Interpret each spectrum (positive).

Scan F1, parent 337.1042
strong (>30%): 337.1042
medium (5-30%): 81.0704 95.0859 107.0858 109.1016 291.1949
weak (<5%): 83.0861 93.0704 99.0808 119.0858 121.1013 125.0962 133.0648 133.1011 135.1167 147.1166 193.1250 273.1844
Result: Best ion formula, uncertain: C18H18NaO5+. (p = 0.53). tR 314 s.
Peak formulas, by exact mass: 81.0704 C6H9+; 83.0861 C6H11+; 93.0704 C7H9+; 95.0859 C7H11+; 99.0808 C6H11O+; 107.0858 C8H11+; 109.1016 C8H13+; 119.0858 C9H11+; 133.0648 C9H9O+; 133.1011 C10H13+; 135.1167 C10H15+; 147.1166 C11H15+; 337.1042 precursor

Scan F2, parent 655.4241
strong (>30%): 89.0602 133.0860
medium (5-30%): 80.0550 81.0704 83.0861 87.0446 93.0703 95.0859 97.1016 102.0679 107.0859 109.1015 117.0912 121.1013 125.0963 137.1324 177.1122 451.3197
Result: Low-mass fragments fit 137.1324 C10H17+, 133.0860 C6H13O3+, 117.0912 C6H13O2+, 109.1015 C8H13+, 107.0859 C8H11+, 97.1016 C7H13+, 95.0859 C7H11+, 93.0703 C7H9+, 89.0602 C4H9O2+, 87.0446 C4H7O2+, 83.0861 C6H11+, 81.0704 C6H9+. Often a marker: 133.0860 (polyethylene glycol unit), 89.0602 (polyethylene glycol unit); isomers are possible. Tentative formulas, best first: C32H63O13+ (score 0.40, explains 88%). tR 325 s.

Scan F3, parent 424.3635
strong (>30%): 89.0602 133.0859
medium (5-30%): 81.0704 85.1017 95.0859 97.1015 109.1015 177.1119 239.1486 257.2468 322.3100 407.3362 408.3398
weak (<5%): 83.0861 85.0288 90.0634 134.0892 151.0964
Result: [M+NH4]+ of C22H46O6; probably Laureth-5, CCCCCCCCCCCCOCCOCCOCCOCCOCCO or a near isomer. Likely class: Organooxygen compounds. (p = 0.80). tR 323 s.
Peak formulas, by exact mass: 81.0704 C6H9+; 83.0861 C6H11+; 85.1017 C6H13+; 95.0859 C7H11+; 97.1015 C7H13+; 109.1015 C8H13+; 151.0964 C6H15O4+; 239.1486 C10H23O6+; 322.3100 C21H40NO+; 407.3362 C22H47O6+ (loss of NH3)
Ranked candidates for C22H46O6 [M+NH4]+: Laureth-5, CCCCCCCCCCCCOCCOCCOCCOCCOCCO 0.80; something else 0.20

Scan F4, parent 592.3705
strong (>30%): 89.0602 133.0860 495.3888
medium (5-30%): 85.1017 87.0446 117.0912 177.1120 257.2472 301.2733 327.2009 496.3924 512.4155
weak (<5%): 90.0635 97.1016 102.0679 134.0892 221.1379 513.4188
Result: [M+NH4]+ of C26H54O11S; a weak lead is CCCCCCCCCCCCOCCOCCOCCOCCOCCOCCOCCOS(=O)(=O)O or something close to it. Likely class: Organic sulfuric acids and derivatives. (p = 0.56). tR 327 s.
Peak formulas, by exact mass: 85.1017 C6H13+; 87.0446 C4H7O2+; 89.0602 C4H9O2+; 97.1016 C7H13+; 117.0912 C6H13O2+; 133.0860 C6H13O3+; 177.1120 C8H17O4+; 221.1379 C10H21O5+; 257.2472 C16H33O2+; 301.2733 C18H37O3+; 327.2009 C14H31O8+; 495.3888 C26H55O8+ (loss of H3NO3S)
Ranked candidates for C26H54O11S [M+NH4]+: CCCCCCCCCCCCOCCOCCOCCOCCOCCOCCOCCOS(=O)(=O)O 0.56; something else 0.44

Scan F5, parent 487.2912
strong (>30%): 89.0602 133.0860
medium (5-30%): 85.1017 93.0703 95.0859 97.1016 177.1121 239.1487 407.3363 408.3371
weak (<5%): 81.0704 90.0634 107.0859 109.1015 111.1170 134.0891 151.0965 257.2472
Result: [M+H]+ of C22H46O9S; a weak lead is C12-alkyl-5-ethoxy-sulfate, CCCCCCCCCCCCOCCOCCOCCOCCOCCOS(=O)(=O)O or something close to it. Likely class: Organic sulfuric acids and derivatives. (p = 0.61). tR 324 s.
Peak formulas, by exact mass: 81.0704 C6H9+; 85.1017 C6H13+; 89.0602 C4H9O2+; 93.0703 C7H9+; 95.0859 C7H11+; 97.1016 C7H13+; 107.0859 C8H11+; 109.1015 C8H13+; 133.0860 C6H13O3+; 151.0965 C6H15O4+; 177.1121 C8H17O4+; 239.1487 C10H23O6+; 257.2472 C16H33O2+; 407.3363 C22H47O6+ (loss of SO3)
Ranked candidates for C22H46O9S [M+H]+: C12-alkyl-5-ethoxy-sulfate, CCCCCCCCCCCCOCCOCCOCCOCCOCCOS(=O)(=O)O 0.61; something else 0.39

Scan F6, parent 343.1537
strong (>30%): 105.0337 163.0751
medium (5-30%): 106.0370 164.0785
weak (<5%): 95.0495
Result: Tentatively Di(propylene glycol) dibenzoate, CC(COCC(C)OC(=O)c1ccccc1)OC(=O)c1ccccc1 (C20H22O5, [M+H]+). Likely class: Benzene and substituted derivatives. (p = 0.61). tR 317 s.
Peak formulas, by exact mass: 105.0337 C7H5O+; 163.0751 C10H11O2+
Ranked candidates for C20H22O5 [M+H]+: Di(propylene glycol) dibenzoate, CC(COCC(C)OC(=O)c1ccccc1)OC(=O)c1ccccc1 0.61; 2-(2-benzoyloxypropoxy)propyl benzoate, CC(COC(=O)c1ccccc1)OCC(C)OC(=O)c1ccccc1 0.11; 3-(3-benzoyloxypropoxy)propyl benzoate, O=C(OCCCOCCCOC(=O)c1ccccc1)c1ccccc1 0.10; 2-(1-benzoyloxypropan-2-yloxy)propyl benzoate, CC(COC(=O)c1ccccc1)OC(C)COC(=O)c1ccccc1 0.09; something else 0.09

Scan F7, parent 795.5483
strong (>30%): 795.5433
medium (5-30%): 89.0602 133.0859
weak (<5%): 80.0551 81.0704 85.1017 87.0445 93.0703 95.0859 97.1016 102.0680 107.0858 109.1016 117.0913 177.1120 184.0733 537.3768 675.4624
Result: Low-mass fragments fit 133.0859 C6H13O3+, 117.0913 C6H13O2+, 109.1016 C8H13+, 107.0858 C8H11+, 97.1016 C7H13+, 95.0859 C7H11+, 93.0703 C7H9+, 89.0602 C4H9O2+, 87.0445 C4H7O2+, 85.1017 C6H13+, 81.0704 C6H9+. Often a marker: 133.0859 (polyethylene glycol unit), 89.0602 (polyethylene glycol unit); isomers are possible. tR 327 s.

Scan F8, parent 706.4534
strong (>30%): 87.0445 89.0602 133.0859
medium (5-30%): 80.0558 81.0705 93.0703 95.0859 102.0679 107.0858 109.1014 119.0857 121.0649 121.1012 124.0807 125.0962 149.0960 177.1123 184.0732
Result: Low-mass fragments fit 133.0859 C6H13O3+, 121.0649 C8H9O+, 119.0857 C9H11+, 109.1014 C8H13+, 107.0858 C8H11+, 95.0859 C7H11+, 93.0703 C7H9+, 89.0602 C4H9O2+, 87.0445 C4H7O2+, 81.0705 C6H9+. Often a marker: 133.0859 (polyethylene glycol unit), 89.0602 (polyethylene glycol unit); isomers are possible. Tentative formulas, best first: C39H64NO10+ (score 0.39, explains 87%). tR 315 s.

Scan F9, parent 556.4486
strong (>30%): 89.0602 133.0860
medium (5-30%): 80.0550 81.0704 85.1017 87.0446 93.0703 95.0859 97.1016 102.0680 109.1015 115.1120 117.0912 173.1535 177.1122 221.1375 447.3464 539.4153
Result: Low-mass fragments fit 133.0860 C6H13O3+, 117.0912 C6H13O2+, 115.1120 C7H15O+, 109.1015 C8H13+, 97.1016 C7H13+, 95.0859 C7H11+, 93.0703 C7H9+, 89.0602 C4H9O2+, 87.0446 C4H7O2+, 85.1017 C6H13+, 81.0704 C6H9+. Often a marker: 133.0860 (polyethylene glycol unit), 89.0602 (polyethylene glycol unit); isomers are possible. tR 324 s.

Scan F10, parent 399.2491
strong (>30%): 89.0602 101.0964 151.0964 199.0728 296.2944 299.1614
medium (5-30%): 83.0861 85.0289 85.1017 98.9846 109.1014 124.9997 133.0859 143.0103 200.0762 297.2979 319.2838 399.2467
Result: Tentatively Tri(butoxyethyl)phosphate, CCCCOCCOP(=O)(OCCOCCCC)OCCOCCCC (C18H39O7P, [M+H]+). Likely class: Organic phosphoric acids and derivatives. (p = 0.58). tR 319 s.
Peak formulas, by exact mass: 83.0861 C6H11+; 85.0289 C4H5O2+; 85.1017 C6H13+; 89.0602 C4H9O2+; 98.9846 H4O4P+; 101.0964 C6H13O+; 109.1014 C8H13+; 124.9997 C2H6O4P+; 133.0859 C6H13O3+; 143.0103 C2H8O5P+; 151.0964 C6H15O4+; 199.0728 C6H16O5P+; 299.1614 C12H28O6P+; 319.2838 C18H39O4+ (loss of HPO3); 399.2467 precursor
Ranked candidates for C18H39O7P [M+H]+: Tri(butoxyethyl)phosphate, CCCCOCCOP(=O)(OCCOCCCC)OCCOCCCC 0.62; tris[1-(2-methylpropoxy)ethyl] phosphate, CC(C)COC(C)OP(=O)(OC(C)OCC(C)C)OC(C)OCC(C)C 0.03; something else 0.35

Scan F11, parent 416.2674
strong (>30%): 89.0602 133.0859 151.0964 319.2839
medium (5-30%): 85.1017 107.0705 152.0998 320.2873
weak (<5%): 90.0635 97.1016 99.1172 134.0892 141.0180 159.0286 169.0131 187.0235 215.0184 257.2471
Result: [M+NH4]+ of C18H38O7S; probably 2-[2-(2-dodecoxyethoxy)ethoxy]ethyl hydrogen sulfate, CCCCCCCCCCCCOCCOCCOCCOS(=O)(=O)O or a near isomer. Likely class: Organic sulfuric acids and derivatives. (p = 0.70). tR 321 s.
Peak formulas, by exact mass: 85.1017 C6H13+; 89.0602 C4H9O2+; 107.0705 C4H11O3+; 133.0859 C6H13O3+; 151.0964 C6H15O4+; 257.2471 C16H33O2+; 319.2839 C18H39O4+ (loss of H3NO3S)
Ranked candidates for C18H38O7S [M+NH4]+: 2-[2-(2-dodecoxyethoxy)ethoxy]ethyl hydrogen sulfate, CCCCCCCCCCCCOCCOCCOCCOS(=O)(=O)O 0.70; something else 0.30

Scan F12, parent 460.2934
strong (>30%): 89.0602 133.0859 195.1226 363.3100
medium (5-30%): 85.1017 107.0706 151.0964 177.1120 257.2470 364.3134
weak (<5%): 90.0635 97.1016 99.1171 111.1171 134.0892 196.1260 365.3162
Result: [M+NH4]+ of C20H42O8S; probably CCCCCCCCCCCCOCCOCCOCCOCCOS(=O)(=O)O or a near isomer. Likely class: Organic sulfuric acids and derivatives. (p = 0.75). tR 322 s.
Peak formulas, by exact mass: 85.1017 C6H13+; 89.0602 C4H9O2+; 107.0706 C4H11O3+; 133.0859 C6H13O3+; 151.0964 C6H15O4+; 177.1120 C8H17O4+; 195.1226 C8H19O5+; 257.2470 C16H33O2+; 363.3100 C20H43O5+ (loss of H3NO3S)
Ranked candidates for C20H42O8S [M+NH4]+: CCCCCCCCCCCCOCCOCCOCCOCCOS(=O)(=O)O 0.75; something else 0.25

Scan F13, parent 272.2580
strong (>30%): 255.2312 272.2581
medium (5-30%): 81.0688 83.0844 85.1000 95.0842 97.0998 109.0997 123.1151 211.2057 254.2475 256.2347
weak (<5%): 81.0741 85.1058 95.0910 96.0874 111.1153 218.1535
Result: Ion formula C16H34NO2+; adduct and structure open. A better scan would help confirm this. (p = 0.98). tR 319 s.
Peak formulas, by exact mass: 211.2057 C14H27O+ (loss of C2H7NO); 254.2475 C16H32NO+ (loss of H2O); 255.2312 C16H31O2+ (loss of NH3); 272.2581 precursor

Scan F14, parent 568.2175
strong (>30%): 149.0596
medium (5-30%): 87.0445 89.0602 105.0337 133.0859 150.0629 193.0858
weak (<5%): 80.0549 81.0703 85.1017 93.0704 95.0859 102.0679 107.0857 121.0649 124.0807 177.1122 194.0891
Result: C30H34NO10+; most likely C30H30O10 as [M+NH4]+. No structure assigned. (p = 0.88). tR 318 s.
Peak formulas, by exact mass: 87.0445 C4H7O2+; 89.0602 C4H9O2+; 105.0337 C7H5O+; 133.0859 C6H13O3+; 149.0596 C9H9O2+; 177.1122 C8H17O4+; 193.0858 C11H13O3+
Ranked candidates for C30H30O10 [M+NH4]+: O=C(OCCOCCOC(=O)c1ccccc1C(=O)OCCOCCOC(=O)c1ccccc1)c1ccccc1 (in silico) 0.18; something else 0.82

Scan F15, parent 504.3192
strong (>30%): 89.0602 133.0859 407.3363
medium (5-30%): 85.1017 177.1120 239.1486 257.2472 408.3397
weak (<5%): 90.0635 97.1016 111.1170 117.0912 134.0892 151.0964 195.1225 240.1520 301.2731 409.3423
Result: [M+NH4]+ of C22H46O9S; probably C12-alkyl-5-ethoxy-sulfate, CCCCCCCCCCCCOCCOCCOCCOCCOCCOS(=O)(=O)O or a near isomer. Likely class: Organic sulfuric acids and derivatives. (p = 0.74). tR 323 s.
Peak formulas, by exact mass: 85.1017 C6H13+; 89.0602 C4H9O2+; 97.1016 C7H13+; 133.0859 C6H13O3+; 151.0964 C6H15O4+; 177.1120 C8H17O4+; 239.1486 C10H23O6+; 257.2472 C16H33O2+; 407.3363 C22H47O6+ (loss of H3NO3S)
Ranked candidates for C22H46O9S [M+NH4]+: C12-alkyl-5-ethoxy-sulfate, CCCCCCCCCCCCOCCOCCOCCOCCOCCOS(=O)(=O)O 0.74; something else 0.26

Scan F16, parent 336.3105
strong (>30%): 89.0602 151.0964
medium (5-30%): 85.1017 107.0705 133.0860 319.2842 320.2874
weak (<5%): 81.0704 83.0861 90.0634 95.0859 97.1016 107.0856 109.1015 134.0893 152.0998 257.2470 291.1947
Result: [M+NH4]+ of C18H38O4; a weak lead is Triethylene Glycol Monododecyl Ether, CCCCCCCCCCCCOCCOCCOCCO or something close to it. Likely class: Organooxygen compounds. (p = 0.69). tR 322 s.
Peak formulas, by exact mass: 85.1017 C6H13+; 107.0705 C4H11O3+; 151.0964 C6H15O4+; 319.2842 C18H39O4+ (loss of NH3)
Ranked candidates for C18H38O4 [M+NH4]+: Triethylene Glycol Monododecyl Ether, CCCCCCCCCCCCOCCOCCOCCO 0.69; something else 0.31

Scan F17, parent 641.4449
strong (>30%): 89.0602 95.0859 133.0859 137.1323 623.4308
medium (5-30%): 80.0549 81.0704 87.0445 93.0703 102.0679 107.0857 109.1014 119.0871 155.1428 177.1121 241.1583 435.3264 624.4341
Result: [M+H]+ of C32H64O12; a weak lead is CCCCCCCCCCCC(=O)OCCOCCOCCOCCOCCOCCOCCOCCOCCOCCO or something close to it. A better scan would help confirm this. (p = 0.57). tR 314 s.
Peak formulas, by exact mass: 81.0704 C6H9+; 87.0445 C4H7O2+; 89.0602 C4H9O2+; 93.0703 C7H9+; 95.0859 C7H11+; 107.0857 C8H11+; 109.1014 C8H13+; 133.0859 C6H13O3+; 137.1323 C10H17+; 155.1428 C10H19O+; 177.1121 C8H17O4+; 241.1583 C17H21O+
Ranked candidates for C32H64O12 [M+H]+: CCCCCCCCCCCC(=O)OCCOCCOCCOCCOCCOCCOCCOCCOCCOCCO 0.57; something else 0.43

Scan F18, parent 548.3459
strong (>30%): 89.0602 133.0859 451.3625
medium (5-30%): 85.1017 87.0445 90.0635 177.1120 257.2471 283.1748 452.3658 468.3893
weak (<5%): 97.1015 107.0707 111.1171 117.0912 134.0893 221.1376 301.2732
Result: [M+NH4]+ of C24H50O10S; a weak lead is CCCCCCCCCCCCOCCOCCOCCOCCOCCOCCOS(=O)(=O)O or something close to it. Likely class: Organic sulfuric acids and derivatives. (p = 0.69). tR 326 s.
Peak formulas, by exact mass: 85.1017 C6H13+; 87.0445 C4H7O2+; 89.0602 C4H9O2+; 133.0859 C6H13O3+; 177.1120 C8H17O4+; 257.2471 C16H33O2+; 283.1748 C12H27O7+; 451.3625 C24H51O7+ (loss of H3NO3S)
Ranked candidates for C24H50O10S [M+NH4]+: CCCCCCCCCCCCOCCOCCOCCOCCOCCOCCOS(=O)(=O)O 0.69; something else 0.31

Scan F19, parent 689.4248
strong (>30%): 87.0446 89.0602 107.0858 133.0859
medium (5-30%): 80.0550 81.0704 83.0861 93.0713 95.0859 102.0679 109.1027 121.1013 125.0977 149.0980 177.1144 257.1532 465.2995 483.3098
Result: Best ion formula, uncertain: C34H61N2O12+. Another ion of the same compound would help confirm this. (p = 0.69). tR 315 s.
Peak formulas, by exact mass: 81.0704 C6H9+; 83.0861 C6H11+; 87.0446 C4H7O2+; 89.0602 C4H9O2+; 95.0859 C7H11+; 107.0858 C8H11+; 133.0859 C6H13O3+; 177.1144 C11H15NO+•; 257.1532 C17H21O2+

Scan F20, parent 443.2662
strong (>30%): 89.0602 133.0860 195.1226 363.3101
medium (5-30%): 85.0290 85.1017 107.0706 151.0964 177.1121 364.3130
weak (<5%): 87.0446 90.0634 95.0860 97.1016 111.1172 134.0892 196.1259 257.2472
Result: [M+H]+ of C20H42O8S; probably CCCCCCCCCCCCOCCOCCOCCOCCOS(=O)(=O)O or a near isomer. Likely class: Organic sulfuric acids and derivatives. (p = 0.73). tR 322 s.
Peak formulas, by exact mass: 85.0290 C4H5O2+; 85.1017 C6H13+; 89.0602 C4H9O2+; 107.0706 C4H11O3+; 133.0860 C6H13O3+; 151.0964 C6H15O4+; 177.1121 C8H17O4+; 195.1226 C8H19O5+; 363.3101 C20H43O5+ (loss of SO3)
Ranked candidates for C20H42O8S [M+H]+: CCCCCCCCCCCCOCCOCCOCCOCCOS(=O)(=O)O 0.73; something else 0.27

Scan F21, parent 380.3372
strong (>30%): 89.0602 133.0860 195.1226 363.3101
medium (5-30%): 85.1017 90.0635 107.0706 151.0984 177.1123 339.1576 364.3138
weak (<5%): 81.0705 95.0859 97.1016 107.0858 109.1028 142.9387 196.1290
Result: [M+NH4]+ of C20H42O5; probably 3,6,9,12-Tetraoxatetracosan-1-ol, CCCCCCCCCCCCOCCOCCOCCOCCO or a near isomer. Likely class: Organooxygen compounds. (p = 0.80). tR 323 s.
Peak formulas, by exact mass: 81.0705 C6H9+; 85.1017 C6H13+; 95.0859 C7H11+; 97.1016 C7H13+; 107.0706 C4H11O3+; 195.1226 C8H19O5+; 363.3101 C20H43O5+ (loss of NH3)
Ranked candidates for C20H42O5 [M+NH4]+: 3,6,9,12-Tetraoxatetracosan-1-ol, CCCCCCCCCCCCOCCOCCOCCOCCO 0.80; 2-[2-[2-[2-(3-methylundecoxy)ethoxy]ethoxy]ethoxy]ethanol, CCCCCCCCC(C)CCOCCOCCOCCOCCO 0.06; something else 0.14

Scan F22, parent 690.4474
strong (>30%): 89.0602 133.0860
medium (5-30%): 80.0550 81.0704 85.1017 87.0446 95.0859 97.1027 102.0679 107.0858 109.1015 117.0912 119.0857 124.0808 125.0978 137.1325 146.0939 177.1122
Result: Low-mass fragments fit 137.1325 C10H17+, 133.0860 C6H13O3+, 119.0857 C9H11+, 117.0912 C6H13O2+, 109.1015 C8H13+, 107.0858 C8H11+, 95.0859 C7H11+, 89.0602 C4H9O2+, 87.0446 C4H7O2+, 85.1017 C6H13+, 81.0704 C6H9+. Often a marker: 133.0860 (polyethylene glycol unit), 89.0602 (polyethylene glycol unit); isomers are possible. tR 322 s.

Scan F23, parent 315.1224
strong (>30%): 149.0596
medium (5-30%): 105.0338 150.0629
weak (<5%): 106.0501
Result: Tentatively Diethylene glycol dibenzoate, O=C(OCCOCCOC(=O)c1ccccc1)c1ccccc1 (C18H18O5, [M+H]+). (p = 0.52). tR 312 s.
Peak formulas, by exact mass: 105.0338 C7H5O+; 149.0596 C9H9O2+
Ranked candidates for C18H18O5 [M+H]+: Diethylene glycol dibenzoate, O=C(OCCOCCOC(=O)c1ccccc1)c1ccccc1 0.52; something else 0.48

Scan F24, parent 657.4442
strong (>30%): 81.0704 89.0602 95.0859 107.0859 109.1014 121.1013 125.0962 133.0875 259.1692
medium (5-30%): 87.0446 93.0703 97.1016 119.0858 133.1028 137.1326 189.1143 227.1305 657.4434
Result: Low-mass fragments fit 137.1326 C10H17+, 119.0858 C9H11+, 109.1014 C8H13+, 107.0859 C8H11+, 97.1016 C7H13+, 95.0859 C7H11+, 93.0703 C7H9+, 89.0602 C4H9O2+, 87.0446 C4H7O2+, 81.0704 C6H9+. Often a marker: 89.0602 (polyethylene glycol unit); isomers are possible. tR 310 s.

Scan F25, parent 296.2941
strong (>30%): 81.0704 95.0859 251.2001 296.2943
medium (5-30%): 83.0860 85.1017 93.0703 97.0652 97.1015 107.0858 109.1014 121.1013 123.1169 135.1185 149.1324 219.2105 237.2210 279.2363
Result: Mass differences fit C3H9N to 237.2210. Low-mass fragments fit 123.1169 C9H15+, 109.1014 C8H13+, 97.1015 C7H13+, 97.0652 C6H9O+, 95.0859 C7H11+, 93.0703 C7H9+, 85.1017 C6H13+, 83.0860 C6H11+, 81.0704 C6H9+. tR 312 s.

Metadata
Source: Homo sapiens
MS platform: Q Exactive
Preparation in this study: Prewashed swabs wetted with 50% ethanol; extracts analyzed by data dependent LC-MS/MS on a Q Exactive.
Material: skin and surface swab
Extract: 50% ethanol swab
Data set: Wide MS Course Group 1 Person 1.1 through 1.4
